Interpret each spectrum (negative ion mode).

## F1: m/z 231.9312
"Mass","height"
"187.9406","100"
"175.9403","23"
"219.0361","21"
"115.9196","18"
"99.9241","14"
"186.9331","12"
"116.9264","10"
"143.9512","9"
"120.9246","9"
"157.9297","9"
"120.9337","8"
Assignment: Reads as inorganic or metal-containing ion. It comes off at 12.6 min. Energy setting: 21.5.

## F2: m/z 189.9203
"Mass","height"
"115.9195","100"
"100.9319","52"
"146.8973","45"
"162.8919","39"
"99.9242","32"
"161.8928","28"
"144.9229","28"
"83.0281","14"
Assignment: Reads as inorganic or metal-containing ion. It comes off at 12.9 min. Energy setting: 21.5.

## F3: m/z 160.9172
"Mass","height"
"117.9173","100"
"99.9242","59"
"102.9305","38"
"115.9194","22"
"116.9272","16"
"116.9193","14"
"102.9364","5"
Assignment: Reads as inorganic or metal-containing ion. The spectrum may be mixed. It comes off at 12.7 min. Energy setting: 21.5.

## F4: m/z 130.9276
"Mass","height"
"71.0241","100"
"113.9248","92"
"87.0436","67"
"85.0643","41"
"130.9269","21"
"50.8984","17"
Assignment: Reads as inorganic or metal-containing ion. A better scan would help confirm this. The spectrum may be mixed. It comes off at 12.6 min. Energy setting: 21.5.

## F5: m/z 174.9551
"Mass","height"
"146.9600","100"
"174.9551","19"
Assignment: Reads as inorganic or metal-containing ion. A better scan would help confirm this. It comes off at 12.7 min. Energy setting: 21.5.

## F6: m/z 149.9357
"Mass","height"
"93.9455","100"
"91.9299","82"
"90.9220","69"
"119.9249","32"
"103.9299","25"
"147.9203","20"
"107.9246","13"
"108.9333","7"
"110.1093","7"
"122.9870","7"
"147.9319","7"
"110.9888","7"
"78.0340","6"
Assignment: Reads as inorganic or metal-containing ion. It comes off at 12.7 min. Energy setting: 21.5.

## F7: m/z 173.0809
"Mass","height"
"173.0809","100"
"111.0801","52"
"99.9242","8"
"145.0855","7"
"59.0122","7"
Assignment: Reads as inorganic or metal-containing ion. A better scan would help confirm this. It comes off at 12.6 min. Energy setting: 21.5.

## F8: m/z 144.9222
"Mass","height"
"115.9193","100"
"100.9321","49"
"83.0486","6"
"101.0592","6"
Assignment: Reads as inorganic or metal-containing ion. It comes off at 12.8 min. Energy setting: 21.5.

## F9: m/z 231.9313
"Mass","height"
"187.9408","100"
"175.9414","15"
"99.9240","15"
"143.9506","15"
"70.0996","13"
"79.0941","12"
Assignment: Reads as inorganic or metal-containing ion. It comes off at 12.8 min. Energy setting: 21.5.

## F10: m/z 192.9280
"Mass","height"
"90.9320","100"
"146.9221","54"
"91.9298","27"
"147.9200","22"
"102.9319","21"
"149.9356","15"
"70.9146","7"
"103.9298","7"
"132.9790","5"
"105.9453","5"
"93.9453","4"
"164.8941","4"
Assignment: Reads as inorganic or metal-containing ion. It comes off at 12.7 min. Energy setting: 21.5.

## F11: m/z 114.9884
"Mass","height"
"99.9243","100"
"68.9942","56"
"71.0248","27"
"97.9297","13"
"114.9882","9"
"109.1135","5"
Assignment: Reads as inorganic or metal-containing ion. A better scan would help confirm this. The spectrum may be mixed. It comes off at 12.7 min. Energy setting: 21.5.

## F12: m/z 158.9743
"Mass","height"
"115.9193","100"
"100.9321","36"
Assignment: Reads as inorganic or metal-containing ion. It comes off at 12.9 min. Energy setting: 21.5.

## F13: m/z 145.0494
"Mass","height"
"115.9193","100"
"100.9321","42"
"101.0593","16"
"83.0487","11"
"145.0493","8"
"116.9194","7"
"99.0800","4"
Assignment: Reads as inorganic or metal-containing ion. The spectrum may be mixed. It comes off at 12.8 min. Energy setting: 21.5.

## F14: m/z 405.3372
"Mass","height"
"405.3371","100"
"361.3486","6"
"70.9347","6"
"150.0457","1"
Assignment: Ion formula C26H45O3-; adduct and structure open. It comes off at 12.7 min. Energy setting: 21.5.

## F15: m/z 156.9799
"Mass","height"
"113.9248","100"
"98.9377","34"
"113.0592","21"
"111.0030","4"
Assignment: Reads as inorganic or metal-containing ion. It comes off at 12.8 min. Energy setting: 21.5.

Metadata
Organism: Solanum lycopersicum
Mass spectrometer: Thermo Q Exactive Plus Orbitrap
Study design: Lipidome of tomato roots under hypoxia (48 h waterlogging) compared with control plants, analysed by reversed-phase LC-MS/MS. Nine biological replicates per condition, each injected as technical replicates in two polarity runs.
Sample metadata: strain: Moneymaker; material: roots; extract: isopropanol/chloroform/methanol lipid extraction; treatment: hypoxia (48 h waterlogging); method: C30 reversed phase, negative mode
Project: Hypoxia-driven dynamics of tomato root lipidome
